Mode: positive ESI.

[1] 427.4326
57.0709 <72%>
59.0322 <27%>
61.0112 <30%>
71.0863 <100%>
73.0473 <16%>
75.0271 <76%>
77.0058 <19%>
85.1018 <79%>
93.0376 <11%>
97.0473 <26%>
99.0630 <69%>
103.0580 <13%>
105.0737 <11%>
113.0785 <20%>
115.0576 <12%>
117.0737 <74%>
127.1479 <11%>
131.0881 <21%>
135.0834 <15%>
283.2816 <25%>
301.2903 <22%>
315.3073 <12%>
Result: Low-mass fragments fit 85.1018 C6H13+, 71.0863 C5H11+. Retention time: 18.1 min. CE 30.

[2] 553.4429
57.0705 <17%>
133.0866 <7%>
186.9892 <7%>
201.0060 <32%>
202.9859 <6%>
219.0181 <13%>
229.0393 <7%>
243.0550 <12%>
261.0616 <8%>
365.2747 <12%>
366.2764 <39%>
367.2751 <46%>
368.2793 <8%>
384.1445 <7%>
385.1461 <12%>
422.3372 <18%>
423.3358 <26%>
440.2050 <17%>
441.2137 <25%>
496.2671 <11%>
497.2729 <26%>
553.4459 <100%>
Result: Low-mass fragments fit 133.0866 C6H13O3+, 57.0705 C4H9+. Often a marker: 133.0866 (polyethylene glycol unit); isomers are possible. Retention time: 18.1 min. CE 30.

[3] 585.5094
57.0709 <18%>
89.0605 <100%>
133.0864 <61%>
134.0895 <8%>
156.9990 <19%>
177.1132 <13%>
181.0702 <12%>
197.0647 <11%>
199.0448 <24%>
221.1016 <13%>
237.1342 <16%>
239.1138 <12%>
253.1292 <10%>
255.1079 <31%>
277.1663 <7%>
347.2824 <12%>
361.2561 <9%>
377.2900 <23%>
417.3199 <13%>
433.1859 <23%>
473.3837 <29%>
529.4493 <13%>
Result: Losses from the precursor: C4H8 to 529.4493. Low-mass fragments fit 133.0864 C6H13O3+, 89.0605 C4H9O2+. Often a marker: 133.0864 (polyethylene glycol unit), 89.0605 (polyethylene glycol unit); isomers are possible. Retention time: 18.1 min. CE 30.

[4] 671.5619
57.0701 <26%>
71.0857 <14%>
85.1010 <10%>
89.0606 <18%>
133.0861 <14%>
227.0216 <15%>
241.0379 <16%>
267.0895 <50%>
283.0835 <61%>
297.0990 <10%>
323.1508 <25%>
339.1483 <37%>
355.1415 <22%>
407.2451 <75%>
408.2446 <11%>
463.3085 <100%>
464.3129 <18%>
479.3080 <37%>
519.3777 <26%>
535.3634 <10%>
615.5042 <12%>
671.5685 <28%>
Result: Best ion formula, uncertain: C40H79O5S+. The call may need more than this one scan. Some main peaks are unassigned, so the spectrum may be mixed. Retention time: 18.1 min. CE 30.

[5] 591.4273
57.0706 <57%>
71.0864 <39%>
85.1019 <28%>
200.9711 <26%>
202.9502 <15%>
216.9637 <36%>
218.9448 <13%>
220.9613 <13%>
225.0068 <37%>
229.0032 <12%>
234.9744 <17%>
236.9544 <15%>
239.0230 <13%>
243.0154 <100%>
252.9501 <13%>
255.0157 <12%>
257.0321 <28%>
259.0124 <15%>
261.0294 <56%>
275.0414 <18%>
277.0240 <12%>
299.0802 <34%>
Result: Low-mass fragments fit 85.1019 C6H13+, 71.0864 C5H11+, 57.0706 C4H9+. Retention time: 18.1 min. CE 30.

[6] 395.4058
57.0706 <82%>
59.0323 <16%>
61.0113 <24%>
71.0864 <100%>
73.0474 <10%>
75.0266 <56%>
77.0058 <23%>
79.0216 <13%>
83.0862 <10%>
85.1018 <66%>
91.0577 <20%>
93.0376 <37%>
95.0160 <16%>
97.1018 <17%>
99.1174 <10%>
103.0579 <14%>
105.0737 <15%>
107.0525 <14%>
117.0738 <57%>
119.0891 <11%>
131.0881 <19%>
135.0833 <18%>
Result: Low-mass fragments fit 99.1174 C7H15+, 97.1018 C7H13+, 85.1018 C6H13+, 83.0862 C6H11+, 71.0864 C5H11+, 57.0706 C4H9+. Retention time: 18.1 min. CE 30.

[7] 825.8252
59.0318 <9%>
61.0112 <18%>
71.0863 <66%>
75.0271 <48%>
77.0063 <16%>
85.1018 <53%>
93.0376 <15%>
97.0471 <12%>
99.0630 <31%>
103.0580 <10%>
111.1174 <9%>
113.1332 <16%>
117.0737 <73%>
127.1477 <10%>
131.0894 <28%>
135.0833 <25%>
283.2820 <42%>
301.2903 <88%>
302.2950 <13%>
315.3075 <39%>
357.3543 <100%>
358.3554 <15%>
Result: Low-mass fragments fit 113.1332 C8H17+, 111.1174 C8H15+, 85.1018 C6H13+, 71.0863 C5H11+. Retention time: 18.1 min. CE 30.

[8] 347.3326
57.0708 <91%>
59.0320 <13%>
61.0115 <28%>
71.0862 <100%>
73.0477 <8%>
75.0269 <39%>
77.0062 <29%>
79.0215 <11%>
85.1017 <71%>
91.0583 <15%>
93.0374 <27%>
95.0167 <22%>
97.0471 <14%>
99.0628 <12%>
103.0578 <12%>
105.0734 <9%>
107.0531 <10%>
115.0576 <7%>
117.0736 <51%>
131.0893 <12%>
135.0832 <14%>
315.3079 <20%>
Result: Losses from the precursor: CH4O to 315.3079. Low-mass fragments fit 85.1017 C6H13+, 71.0862 C5H11+. Retention time: 18.1 min. CE 30.

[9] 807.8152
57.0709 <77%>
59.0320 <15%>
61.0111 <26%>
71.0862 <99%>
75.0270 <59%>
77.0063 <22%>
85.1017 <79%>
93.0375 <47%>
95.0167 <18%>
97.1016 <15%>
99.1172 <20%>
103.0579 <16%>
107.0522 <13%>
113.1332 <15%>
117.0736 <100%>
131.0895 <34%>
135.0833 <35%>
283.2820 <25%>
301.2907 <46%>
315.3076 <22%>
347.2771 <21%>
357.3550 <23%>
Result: Low-mass fragments fit 113.1332 C8H17+, 99.1172 C7H15+, 97.1016 C7H13+, 85.1017 C6H13+, 71.0862 C5H11+. Retention time: 18.1 min. CE 30.

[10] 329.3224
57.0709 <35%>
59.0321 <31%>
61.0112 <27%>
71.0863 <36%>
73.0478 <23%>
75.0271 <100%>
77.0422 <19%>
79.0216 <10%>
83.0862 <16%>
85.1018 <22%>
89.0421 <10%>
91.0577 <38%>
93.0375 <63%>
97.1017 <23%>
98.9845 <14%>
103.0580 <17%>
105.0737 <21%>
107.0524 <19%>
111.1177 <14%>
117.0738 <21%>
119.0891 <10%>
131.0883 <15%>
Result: Low-mass fragments fit 111.1177 C8H15+, 97.1017 C7H13+, 85.1018 C6H13+, 83.0862 C6H11+, 71.0863 C5H11+. Retention time: 18.1 min. CE 30.

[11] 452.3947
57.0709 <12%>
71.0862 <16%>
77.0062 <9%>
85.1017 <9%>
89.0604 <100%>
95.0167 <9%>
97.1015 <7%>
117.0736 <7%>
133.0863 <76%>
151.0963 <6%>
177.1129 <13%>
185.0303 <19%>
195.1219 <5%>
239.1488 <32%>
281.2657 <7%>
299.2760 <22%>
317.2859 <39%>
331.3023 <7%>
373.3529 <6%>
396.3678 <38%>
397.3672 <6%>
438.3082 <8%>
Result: C24H54NO6+; most likely C24H50O6 as [M+NH4]+. No structure assigned. Estimated probability 0.75. Retention time: 18.1 min. CE 30.
Assigned peaks: 239.1488 C10H23O6+; 151.0963 C6H15O4+; 97.1015 C7H13+; 85.1017 C6H13+; 71.0862 C5H11+; 57.0709 C4H9+
Possible structures for C24H50O6 [M+NH4]+ (probability): CCCCCCCCCCCCCCOCCOCCOCCOCCOCCO, p=0.32; other, p=0.68

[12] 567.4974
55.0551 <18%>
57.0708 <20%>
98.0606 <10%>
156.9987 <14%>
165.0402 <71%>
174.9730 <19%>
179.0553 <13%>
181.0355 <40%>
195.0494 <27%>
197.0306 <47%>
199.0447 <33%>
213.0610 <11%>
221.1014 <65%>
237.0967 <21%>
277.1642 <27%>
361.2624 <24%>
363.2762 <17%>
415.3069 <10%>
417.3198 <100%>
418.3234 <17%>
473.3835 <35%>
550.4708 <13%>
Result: Low-mass fragments fit 98.0606 C5H8NO+. Retention time: 18.1 min. CE 30.

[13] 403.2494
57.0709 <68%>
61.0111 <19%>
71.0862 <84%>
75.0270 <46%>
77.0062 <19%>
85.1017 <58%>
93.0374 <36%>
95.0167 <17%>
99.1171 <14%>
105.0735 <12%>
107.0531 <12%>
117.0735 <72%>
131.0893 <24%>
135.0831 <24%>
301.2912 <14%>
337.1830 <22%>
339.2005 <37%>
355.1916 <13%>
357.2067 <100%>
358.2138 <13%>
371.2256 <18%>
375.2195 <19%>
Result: Losses from the precursor: C2H4 to 375.2195, CH4O to 371.2256. Low-mass fragments fit 99.1171 C7H15+, 85.1017 C6H13+, 71.0862 C5H11+. Retention time: 18.2 min. CE 30.

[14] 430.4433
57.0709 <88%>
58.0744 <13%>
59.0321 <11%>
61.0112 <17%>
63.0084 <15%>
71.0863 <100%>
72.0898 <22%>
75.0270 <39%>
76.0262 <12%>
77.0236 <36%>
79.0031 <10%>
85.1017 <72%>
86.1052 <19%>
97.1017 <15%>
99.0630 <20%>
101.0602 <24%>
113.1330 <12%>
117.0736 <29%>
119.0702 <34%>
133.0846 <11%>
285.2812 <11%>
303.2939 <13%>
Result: Low-mass fragments fit 119.0702 C5H11O3+, 113.1330 C8H17+, 101.0602 C5H9O2+, 97.1017 C7H13+, 85.1017 C6H13+, 77.0236 C2H5O3+, 71.0863 C5H11+. Retention time: 18.2 min. CE 30.

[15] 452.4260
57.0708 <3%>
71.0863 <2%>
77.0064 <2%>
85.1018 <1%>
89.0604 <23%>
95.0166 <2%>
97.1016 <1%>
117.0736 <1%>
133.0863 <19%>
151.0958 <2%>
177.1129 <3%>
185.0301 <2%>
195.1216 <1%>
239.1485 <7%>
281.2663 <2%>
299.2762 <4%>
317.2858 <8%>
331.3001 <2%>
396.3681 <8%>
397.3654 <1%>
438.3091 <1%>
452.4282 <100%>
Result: Low-mass fragments fit 133.0863 C6H13O3+, 97.1016 C7H13+, 89.0604 C4H9O2+, 85.1018 C6H13+, 71.0863 C5H11+. Often a marker: 133.0863 (polyethylene glycol unit), 89.0604 (polyethylene glycol unit); isomers are possible. Retention time: 18.2 min. CE 30.

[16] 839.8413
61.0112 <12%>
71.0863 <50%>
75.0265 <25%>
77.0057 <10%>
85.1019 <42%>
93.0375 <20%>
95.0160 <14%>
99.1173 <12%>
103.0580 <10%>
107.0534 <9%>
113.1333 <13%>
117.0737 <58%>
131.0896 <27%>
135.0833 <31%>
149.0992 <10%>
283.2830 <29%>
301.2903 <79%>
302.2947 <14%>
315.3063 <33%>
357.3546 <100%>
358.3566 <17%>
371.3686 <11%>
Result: Low-mass fragments fit 113.1333 C8H17+, 99.1173 C7H15+, 85.1019 C6H13+, 71.0863 C5H11+. Retention time: 18.2 min. CE 30.

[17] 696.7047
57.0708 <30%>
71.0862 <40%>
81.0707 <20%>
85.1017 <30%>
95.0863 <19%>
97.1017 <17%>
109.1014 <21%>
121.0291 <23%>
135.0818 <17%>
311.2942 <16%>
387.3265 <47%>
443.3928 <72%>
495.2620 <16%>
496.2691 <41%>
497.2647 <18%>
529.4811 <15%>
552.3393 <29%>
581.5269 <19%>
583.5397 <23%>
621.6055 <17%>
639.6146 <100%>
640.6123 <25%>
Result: Low-mass fragments fit 109.1014 C8H13+, 97.1017 C7H13+, 95.0863 C7H11+, 85.1017 C6H13+, 81.0707 C6H9+, 71.0862 C5H11+. Retention time: 18.2 min. CE 30.

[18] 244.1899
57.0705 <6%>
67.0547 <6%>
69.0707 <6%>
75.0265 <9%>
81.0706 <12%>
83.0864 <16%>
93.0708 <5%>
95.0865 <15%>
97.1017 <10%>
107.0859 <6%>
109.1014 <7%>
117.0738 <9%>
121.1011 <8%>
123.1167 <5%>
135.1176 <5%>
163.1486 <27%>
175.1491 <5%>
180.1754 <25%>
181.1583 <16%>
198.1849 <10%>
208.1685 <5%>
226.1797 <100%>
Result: C13H26NO3+; most likely C13H25NO3 as [M+H]+. No structure assigned. Retention time: 18.2 min. CE 30.

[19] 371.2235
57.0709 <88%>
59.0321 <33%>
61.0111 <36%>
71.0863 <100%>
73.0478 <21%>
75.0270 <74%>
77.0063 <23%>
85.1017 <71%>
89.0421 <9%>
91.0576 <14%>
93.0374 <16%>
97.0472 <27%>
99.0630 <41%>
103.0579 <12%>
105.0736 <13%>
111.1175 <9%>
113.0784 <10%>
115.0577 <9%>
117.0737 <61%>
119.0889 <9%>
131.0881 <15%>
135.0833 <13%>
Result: Low-mass fragments fit 111.1175 C8H15+, 85.1017 C6H13+, 71.0863 C5H11+. The spectrum may be mixed. Retention time: 18.2 min. CE 30.

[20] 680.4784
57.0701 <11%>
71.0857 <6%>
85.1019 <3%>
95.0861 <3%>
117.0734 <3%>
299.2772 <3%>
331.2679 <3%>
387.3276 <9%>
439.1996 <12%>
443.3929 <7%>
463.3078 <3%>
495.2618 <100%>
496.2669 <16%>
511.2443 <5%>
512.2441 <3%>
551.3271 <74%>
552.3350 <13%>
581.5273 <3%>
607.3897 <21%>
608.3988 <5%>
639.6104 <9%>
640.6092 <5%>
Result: Best ion formula, uncertain: C42H67NO4P+. Another ion of the same compound would help confirm this. Retention time: 18.2 min. CE 30.

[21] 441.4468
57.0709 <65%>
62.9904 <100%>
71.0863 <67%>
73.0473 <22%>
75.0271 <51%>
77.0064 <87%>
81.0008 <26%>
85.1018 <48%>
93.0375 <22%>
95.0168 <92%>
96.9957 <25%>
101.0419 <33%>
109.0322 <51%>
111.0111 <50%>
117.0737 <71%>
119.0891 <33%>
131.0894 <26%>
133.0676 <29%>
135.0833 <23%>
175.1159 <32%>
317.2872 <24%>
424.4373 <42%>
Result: Low-mass fragments fit 85.1018 C6H13+, 71.0863 C5H11+. Retention time: 18.2 min. CE 30.

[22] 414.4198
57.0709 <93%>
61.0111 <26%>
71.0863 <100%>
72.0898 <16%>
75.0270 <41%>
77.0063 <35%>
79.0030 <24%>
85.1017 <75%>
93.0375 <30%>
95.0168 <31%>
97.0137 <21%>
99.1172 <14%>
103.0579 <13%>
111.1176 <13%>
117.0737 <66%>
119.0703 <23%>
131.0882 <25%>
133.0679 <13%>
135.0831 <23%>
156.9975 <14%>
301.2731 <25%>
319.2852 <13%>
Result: Low-mass fragments fit 119.0703 C5H11O3+, 111.1176 C8H15+, 99.1172 C7H15+, 85.1017 C6H13+, 71.0863 C5H11+. Retention time: 18.2 min. CE 30.

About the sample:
Sample origin: Homo sapiens
Mass spectrometer: Agilent 6545 QTOF
Sample metadata: material: breast cancer cells; genotype: control (empty vector); strain: MDA-MB-231; extract: 80% methanol; chromatography: Reversed phase; Agilent InfityLab Poroshell 120 SB-C18 (100 x 2.1mm, 2.7um)
Dataset: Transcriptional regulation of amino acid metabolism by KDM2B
